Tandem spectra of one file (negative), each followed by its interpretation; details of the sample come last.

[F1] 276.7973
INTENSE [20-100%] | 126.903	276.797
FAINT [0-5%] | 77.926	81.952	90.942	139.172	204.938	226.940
Reads as inorganic or metal-containing ion. This scan alone may not settle the call. It comes off at 13.4 min. Energy setting: 25.

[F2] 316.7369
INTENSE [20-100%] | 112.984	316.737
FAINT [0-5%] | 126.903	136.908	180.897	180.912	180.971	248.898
Reads as inorganic or metal-containing ion. The spectrum may be mixed. It comes off at 13.4 min. Energy setting: 25.

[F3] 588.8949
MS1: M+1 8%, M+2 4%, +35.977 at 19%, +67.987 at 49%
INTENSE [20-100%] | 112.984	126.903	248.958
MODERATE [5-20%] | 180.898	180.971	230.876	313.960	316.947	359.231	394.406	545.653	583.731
Reads as inorganic or metal-containing ion. It comes off at 13.4 min. Energy setting: 25.

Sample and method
Organism: Mus musculus
Instrument: Thermo Q Exactive Plus Orbitrap
This injection: genotype: LBP overexpression knock-in (LBP KI/KI); material: liver; time: 16 weeks; method: negative mode, reversed phase C18; treatment: high-fat diet; chromatography: Reversed phase; ACQUITY UPLC CSH C18 (100 x 2.1mm,1.7um)
Dataset: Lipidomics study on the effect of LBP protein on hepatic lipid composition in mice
